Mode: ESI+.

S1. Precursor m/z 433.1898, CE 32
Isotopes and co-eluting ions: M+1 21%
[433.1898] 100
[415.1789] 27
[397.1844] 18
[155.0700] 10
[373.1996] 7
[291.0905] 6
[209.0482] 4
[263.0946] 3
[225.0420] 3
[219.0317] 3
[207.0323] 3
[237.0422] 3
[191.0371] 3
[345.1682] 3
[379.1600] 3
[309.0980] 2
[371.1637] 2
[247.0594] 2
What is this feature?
Precursor loses H2O to 415.1789. Low-mass fragments fit 155.0700 C8H11O3+. RT = 10.6 min

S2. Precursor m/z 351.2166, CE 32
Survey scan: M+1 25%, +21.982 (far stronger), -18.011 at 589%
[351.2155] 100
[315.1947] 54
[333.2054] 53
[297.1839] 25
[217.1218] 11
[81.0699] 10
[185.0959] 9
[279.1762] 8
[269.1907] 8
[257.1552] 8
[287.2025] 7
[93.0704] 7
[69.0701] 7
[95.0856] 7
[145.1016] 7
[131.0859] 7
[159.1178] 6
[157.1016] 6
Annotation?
Ion C20H31O5+, likely [M+H]+ of C20H30O5; structure open. (p = 0.73). RT = 10.6 min.
Peak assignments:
  m/z 351.2155 C20H31O5+ (precursor)
  m/z 333.2054 C20H29O4+ (loss of H2O)
  m/z 315.1947 C20H27O3+ (loss of 2 H2O)
  m/z 269.1907 C19H25O+ (loss of CH6O4)
  m/z 217.1218 C14H17O2+
  m/z 185.0959 C13H13O+
  m/z 159.1178 C12H15+
  m/z 157.1016 C12H13+
  m/z 145.1016 C11H13+
  m/z 131.0859 C10H11+
  m/z 95.0856 C7H11+
  m/z 93.0704 C7H9+
  m/z 81.0699 C6H9+
  m/z 69.0701 C5H9+

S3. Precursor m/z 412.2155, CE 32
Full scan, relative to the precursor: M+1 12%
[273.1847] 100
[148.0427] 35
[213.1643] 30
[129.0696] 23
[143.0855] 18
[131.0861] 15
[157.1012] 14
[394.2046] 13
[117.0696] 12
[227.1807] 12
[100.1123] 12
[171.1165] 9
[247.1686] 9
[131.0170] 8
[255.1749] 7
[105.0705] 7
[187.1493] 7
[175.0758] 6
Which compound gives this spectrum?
Ion C21H34NO5S+, likely [M+H]+ of C21H33NO5S; structure open. (p = 0.82). RT = 10.5 min.
Peak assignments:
  m/z 394.2046 C21H32NO4S+ (loss of H2O)
  m/z 273.1847 C18H25O2+
  m/z 255.1749 C18H23O+
  m/z 247.1686 C16H23O2+
  m/z 213.1643 C16H21+
  m/z 175.0758 C11H11O2+
  m/z 171.1165 C13H15+
  m/z 157.1012 C12H13+
  m/z 148.0427 C5H10NO2S+
  m/z 143.0855 C11H11+
  m/z 131.0861 C10H11+
  m/z 131.0170 C5H7O2S+
  m/z 129.0696 C10H9+
  m/z 117.0696 C9H9+
  m/z 105.0705 C8H9+
  m/z 100.1123 C6H14N+

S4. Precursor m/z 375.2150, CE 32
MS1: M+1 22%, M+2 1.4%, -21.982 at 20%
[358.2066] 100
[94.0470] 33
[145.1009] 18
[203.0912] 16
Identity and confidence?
Ion formula C20H32NaO5+; adduct and structure open. This scan alone may not settle the call. Some main peaks are unassigned, so the spectrum may be mixed. RT = 10.6 min

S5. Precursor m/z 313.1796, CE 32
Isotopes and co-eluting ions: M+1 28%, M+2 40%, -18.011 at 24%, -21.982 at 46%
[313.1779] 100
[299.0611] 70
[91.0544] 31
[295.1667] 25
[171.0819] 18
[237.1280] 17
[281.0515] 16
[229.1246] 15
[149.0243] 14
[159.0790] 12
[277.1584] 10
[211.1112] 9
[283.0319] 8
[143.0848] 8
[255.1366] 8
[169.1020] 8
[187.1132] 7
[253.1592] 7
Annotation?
Precursor loses 2 H2O to 277.1584. Low-mass fragments fit 91.0544 C7H7+. Possible markers: 91.0544 (benzyl or tropylium). RT = 10.7 min

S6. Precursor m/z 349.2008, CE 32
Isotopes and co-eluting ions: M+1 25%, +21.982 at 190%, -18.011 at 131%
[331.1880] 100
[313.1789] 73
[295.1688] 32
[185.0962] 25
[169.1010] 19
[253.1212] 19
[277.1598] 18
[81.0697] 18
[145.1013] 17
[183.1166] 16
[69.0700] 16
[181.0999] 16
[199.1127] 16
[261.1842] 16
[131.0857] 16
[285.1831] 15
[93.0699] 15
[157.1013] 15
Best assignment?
Precursor loses 2 H2O to 313.1789, 3 H2O to 295.1688. Low-mass fragments fit 169.1010 C13H13+, 157.1013 C12H13+, 145.1013 C11H13+, 131.0857 C10H11+, 93.0699 C7H9+, 81.0697 C6H9+, 69.0700 C5H9+. RT = 10.6 min

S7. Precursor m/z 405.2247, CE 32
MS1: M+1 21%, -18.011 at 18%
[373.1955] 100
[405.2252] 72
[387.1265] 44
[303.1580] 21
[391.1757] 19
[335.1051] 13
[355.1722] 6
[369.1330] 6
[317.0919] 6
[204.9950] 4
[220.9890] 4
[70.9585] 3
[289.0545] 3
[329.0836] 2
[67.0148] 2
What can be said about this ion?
Ion formula C21H34NaO6+; adduct and structure open. This scan alone may not settle the call. RT = 10.5 min

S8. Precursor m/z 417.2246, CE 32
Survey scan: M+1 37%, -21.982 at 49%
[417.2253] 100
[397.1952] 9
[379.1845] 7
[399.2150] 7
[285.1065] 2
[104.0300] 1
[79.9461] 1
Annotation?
Tentative composition C22H34NaO6+. This scan alone may not settle the call. RT = 10.7 min

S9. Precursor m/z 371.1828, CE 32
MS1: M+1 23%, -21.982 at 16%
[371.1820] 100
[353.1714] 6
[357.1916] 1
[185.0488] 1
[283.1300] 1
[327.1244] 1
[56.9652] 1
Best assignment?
Tentative composition C20H28NaO5+. This scan alone may not settle the call. (p = 0.85). RT = 10.7 min.
Peak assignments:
  m/z 371.1820 C20H28NaO5+ (precursor)
  m/z 353.1714 C20H26NaO4+ (loss of H2O)
  m/z 283.1300 C16H20NaO3+ (loss of C4H8O2)

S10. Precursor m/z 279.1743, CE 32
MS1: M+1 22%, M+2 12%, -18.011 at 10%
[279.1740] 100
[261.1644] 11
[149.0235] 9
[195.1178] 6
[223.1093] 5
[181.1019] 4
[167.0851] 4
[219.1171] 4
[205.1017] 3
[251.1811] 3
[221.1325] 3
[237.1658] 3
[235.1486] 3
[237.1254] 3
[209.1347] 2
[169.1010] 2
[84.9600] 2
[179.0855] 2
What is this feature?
A weak lead: FA 20:8, C20H24O2, [M+H-H2O]+. (p = 0.53). RT = 10.6 min.
Peak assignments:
  m/z 279.1740 C20H23O+ (precursor)
  m/z 261.1644 C20H21+ (loss of H2O)
  m/z 235.1486 C18H19+ (loss of C2H4O)
  m/z 221.1325 C17H17+ (loss of C3H6O)
  m/z 219.1171 C17H15+ (loss of C3H8O)
  m/z 205.1017 C16H13+ (loss of C4H10O)
  m/z 195.1178 C15H15+ (loss of C5H8O)
  m/z 181.1019 C14H13+ (loss of C6H10O)
  m/z 179.0855 C14H11+
  m/z 169.1010 C13H13+
  m/z 167.0851 C13H11+

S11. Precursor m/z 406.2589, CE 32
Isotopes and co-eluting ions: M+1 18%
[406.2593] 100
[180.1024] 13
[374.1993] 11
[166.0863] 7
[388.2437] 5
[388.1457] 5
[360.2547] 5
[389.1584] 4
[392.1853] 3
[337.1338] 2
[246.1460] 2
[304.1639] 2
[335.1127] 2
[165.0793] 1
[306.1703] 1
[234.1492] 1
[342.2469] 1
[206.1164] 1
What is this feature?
Ion formula C23H36NO5+; adduct and structure open. This scan alone may not settle the call. RT = 10.5 min

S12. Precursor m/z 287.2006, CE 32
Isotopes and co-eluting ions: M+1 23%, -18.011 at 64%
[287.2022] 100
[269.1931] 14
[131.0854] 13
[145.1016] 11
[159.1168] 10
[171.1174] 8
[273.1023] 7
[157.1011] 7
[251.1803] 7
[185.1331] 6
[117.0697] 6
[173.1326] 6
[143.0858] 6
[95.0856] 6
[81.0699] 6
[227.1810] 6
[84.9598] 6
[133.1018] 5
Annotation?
Ion formula C19H27O2+; adduct and structure open. (p = 0.99). RT = 10.6 min.
Peak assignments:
  m/z 287.2022 C19H27O2+ (precursor)
  m/z 251.1803 C19H23+ (loss of 2 H2O)
  m/z 185.1331 C14H17+
  m/z 173.1326 C13H17+
  m/z 171.1174 C13H15+
  m/z 159.1168 C12H15+
  m/z 157.1011 C12H13+
  m/z 145.1016 C11H13+
  m/z 143.0858 C11H11+
  m/z 133.1018 C10H13+
  m/z 131.0854 C10H11+
  m/z 117.0697 C9H9+
  m/z 95.0856 C7H11+
  m/z 81.0699 C6H9+

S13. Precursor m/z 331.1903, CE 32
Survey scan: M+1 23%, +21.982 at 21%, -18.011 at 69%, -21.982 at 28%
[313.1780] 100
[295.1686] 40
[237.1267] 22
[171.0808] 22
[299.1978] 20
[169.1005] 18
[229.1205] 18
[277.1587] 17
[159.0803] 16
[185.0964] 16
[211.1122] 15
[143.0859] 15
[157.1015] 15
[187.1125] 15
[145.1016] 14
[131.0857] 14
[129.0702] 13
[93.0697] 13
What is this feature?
Ion formula C20H27O4+; adduct and structure open. (p = 1.00). RT = 10.6 min.
Peak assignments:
  m/z 295.1686 C20H23O2+ (loss of 2 H2O)
  m/z 277.1587 C20H21O+ (loss of 3 H2O)
  m/z 237.1267 C17H17O+ (loss of C3H10O3)
  m/z 211.1122 C15H15O+
  m/z 187.1125 C13H15O+
  m/z 185.0964 C13H13O+
  m/z 171.0808 C12H11O+
  m/z 169.1005 C13H13+
  m/z 159.0803 C11H11O+
  m/z 157.1015 C12H13+
  m/z 145.1016 C11H13+
  m/z 143.0859 C11H11+
  m/z 131.0857 C10H11+
  m/z 129.0702 C10H9+
  m/z 93.0697 C7H9+

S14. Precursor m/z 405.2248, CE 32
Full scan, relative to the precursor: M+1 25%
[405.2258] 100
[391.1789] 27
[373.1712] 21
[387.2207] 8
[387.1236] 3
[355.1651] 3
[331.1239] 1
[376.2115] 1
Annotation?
Tentative composition C21H34NaO6+. This scan alone may not settle the call. RT = 10.6 min

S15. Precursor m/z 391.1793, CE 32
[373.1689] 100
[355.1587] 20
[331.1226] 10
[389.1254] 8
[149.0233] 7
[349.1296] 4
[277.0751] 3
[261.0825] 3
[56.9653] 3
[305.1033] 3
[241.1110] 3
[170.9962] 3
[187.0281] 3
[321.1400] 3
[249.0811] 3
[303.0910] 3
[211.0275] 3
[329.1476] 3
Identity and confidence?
Reads as metal adduct ion. (p = 0.50) The spectrum may be mixed. RT = 10.6 min

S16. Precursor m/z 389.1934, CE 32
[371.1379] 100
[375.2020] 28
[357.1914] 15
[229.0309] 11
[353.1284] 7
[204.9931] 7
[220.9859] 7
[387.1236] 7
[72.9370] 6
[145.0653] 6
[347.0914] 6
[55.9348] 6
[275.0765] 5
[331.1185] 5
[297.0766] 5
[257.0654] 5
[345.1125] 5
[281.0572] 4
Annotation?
Tentative composition C20H30NaO6+. This ion alone may not settle the call. The spectrum may be mixed. RT = 10.6 min

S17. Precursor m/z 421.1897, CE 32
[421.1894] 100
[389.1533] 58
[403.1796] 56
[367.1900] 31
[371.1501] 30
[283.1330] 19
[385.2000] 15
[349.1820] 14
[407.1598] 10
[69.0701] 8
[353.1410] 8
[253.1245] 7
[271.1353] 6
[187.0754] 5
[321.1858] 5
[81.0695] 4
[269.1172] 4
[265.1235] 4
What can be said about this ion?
Precursor loses H2O to 403.1796. Low-mass fragments fit 81.0695 C6H9+, 69.0701 C5H9+. The spectrum may be mixed. RT = 10.6 min

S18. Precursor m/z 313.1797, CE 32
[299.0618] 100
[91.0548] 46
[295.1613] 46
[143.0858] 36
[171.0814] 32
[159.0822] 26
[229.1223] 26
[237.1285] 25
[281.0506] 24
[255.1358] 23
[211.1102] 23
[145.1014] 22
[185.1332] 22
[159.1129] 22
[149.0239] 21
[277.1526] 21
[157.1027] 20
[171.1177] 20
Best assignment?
Low-mass fragments fit 145.1014 C11H13+, 143.0858 C11H11+, 91.0548 C7H7+. Possible markers: 91.0548 (benzyl or tropylium). The spectrum may be mixed. RT = 10.6 min

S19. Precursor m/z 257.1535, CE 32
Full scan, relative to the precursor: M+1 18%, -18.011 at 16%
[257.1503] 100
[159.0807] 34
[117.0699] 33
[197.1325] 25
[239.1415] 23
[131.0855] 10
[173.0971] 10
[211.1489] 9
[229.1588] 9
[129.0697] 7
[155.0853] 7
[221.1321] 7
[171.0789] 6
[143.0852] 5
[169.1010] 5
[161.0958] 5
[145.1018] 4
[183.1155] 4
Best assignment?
Tentative formulas, best first: C17H21O2+ 0.97. If C17H21O2+: fragment formulas: 229.1588 C16H21O+, 221.1321 C17H17+, 211.1489 C16H19+, 197.1325 C15H17+, 173.0971 C12H13O+, 169.1010 C13H13+, 161.0958 C11H13O+, 159.0807 C11H11O+, 155.0853 C12H11+, 145.1018 C11H13+, 143.0852 C11H11+, 131.0855 C10H11+, 129.0697 C10H9+, 117.0699 C9H9+. Precursor loses CO to 229.1588, 2 H2O to 221.1321, CH2O2 to 211.1489, C2H4O2 to 197.1325. RT = 10.7 min

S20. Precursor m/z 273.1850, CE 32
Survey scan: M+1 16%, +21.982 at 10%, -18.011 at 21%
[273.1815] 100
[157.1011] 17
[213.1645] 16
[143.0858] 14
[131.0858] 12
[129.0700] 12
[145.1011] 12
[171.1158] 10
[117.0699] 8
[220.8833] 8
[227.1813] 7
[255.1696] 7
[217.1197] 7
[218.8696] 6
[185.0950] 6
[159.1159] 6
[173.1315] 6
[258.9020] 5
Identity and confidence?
Tentative formulas, best first: C18H25O2+ 0.72. If C18H25O2+: fragment formulas: 213.1645 C16H21+, 157.1011 C12H13+, 145.1011 C11H13+, 143.0858 C11H11+, 131.0858 C10H11+, 129.0700 C10H9+, 117.0699 C9H9+. Precursor loses C2H4O2 to 213.1645. RT = 10.6 min

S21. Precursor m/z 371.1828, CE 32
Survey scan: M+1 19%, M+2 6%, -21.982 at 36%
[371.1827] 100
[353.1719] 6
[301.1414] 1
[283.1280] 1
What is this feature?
Ion C20H28NaO5+, likely [M+Na]+ of C20H28O5; structure open. (p = 0.78). RT = 10.6 min.
Structure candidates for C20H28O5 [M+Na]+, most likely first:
  Isocohumulone, CC(C)=CCC(=O)C1(O)C(O)=C(C(=O)C(C)C)C(=O)C1CC=C(C)C, p=25%
  C=C(C)C1CC2(O)C(CC3C(=O)C(C(=O)C(C)C)=C(O)C32O)C1(C)C, p=13%
  other, p=62%
Peak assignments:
  m/z 371.1827 C20H28NaO5+ (precursor)
  m/z 353.1719 C20H26NaO4+ (loss of H2O)
  m/z 301.1414 C16H22NaO4+ (loss of C4H6O)

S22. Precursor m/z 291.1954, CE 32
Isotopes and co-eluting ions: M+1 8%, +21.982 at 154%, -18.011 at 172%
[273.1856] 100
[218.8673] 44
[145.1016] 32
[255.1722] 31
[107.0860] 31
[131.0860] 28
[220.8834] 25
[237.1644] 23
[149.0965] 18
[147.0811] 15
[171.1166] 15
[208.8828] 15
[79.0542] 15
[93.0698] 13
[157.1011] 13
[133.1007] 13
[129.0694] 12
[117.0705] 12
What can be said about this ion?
Precursor loses H2O to 273.1856, 3 H2O to 237.1644. Low-mass fragments fit 171.1166 C13H15+, 157.1011 C12H13+, 149.0965 C10H13O+, 145.1016 C11H13+, 131.0860 C10H11+, 117.0705 C9H9+, 107.0860 C8H11+, 93.0698 C7H9+, 79.0542 C6H7+. RT = 10.6 min

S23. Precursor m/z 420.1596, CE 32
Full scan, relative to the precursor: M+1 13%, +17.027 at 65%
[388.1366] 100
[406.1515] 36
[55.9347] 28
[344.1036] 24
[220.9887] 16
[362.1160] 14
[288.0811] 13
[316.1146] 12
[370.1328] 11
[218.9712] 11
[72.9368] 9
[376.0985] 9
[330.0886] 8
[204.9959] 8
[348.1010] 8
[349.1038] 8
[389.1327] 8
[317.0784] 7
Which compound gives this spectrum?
Reads as iron adduct ion (FeC18H35NO4Cl+). This scan alone may not settle the call. (p = 0.78). RT = 10.6 min

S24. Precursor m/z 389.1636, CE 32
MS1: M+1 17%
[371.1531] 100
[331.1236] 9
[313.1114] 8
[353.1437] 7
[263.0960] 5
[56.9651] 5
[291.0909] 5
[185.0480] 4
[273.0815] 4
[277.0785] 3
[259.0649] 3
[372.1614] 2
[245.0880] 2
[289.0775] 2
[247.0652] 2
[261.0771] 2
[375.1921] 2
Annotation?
Reads as metal adduct ion. (p = 0.52). RT = 10.5 min

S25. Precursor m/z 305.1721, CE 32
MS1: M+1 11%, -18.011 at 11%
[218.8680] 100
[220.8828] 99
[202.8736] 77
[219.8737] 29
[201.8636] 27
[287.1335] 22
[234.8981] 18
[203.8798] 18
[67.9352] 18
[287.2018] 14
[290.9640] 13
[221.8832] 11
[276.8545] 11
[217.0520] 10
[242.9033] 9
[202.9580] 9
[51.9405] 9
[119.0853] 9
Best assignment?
Ion formula C16H26NaO4+; adduct and structure open. This ion alone may not settle the call. RT = 10.7 min

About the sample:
Acquired on: Thermo Q Exactive HF-X Orbitrap
Run type: pooled QC
Run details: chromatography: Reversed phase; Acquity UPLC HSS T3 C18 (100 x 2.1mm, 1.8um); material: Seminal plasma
Study: Sperm Environmental Epigenetics and Development Study (SEEDS)
Repository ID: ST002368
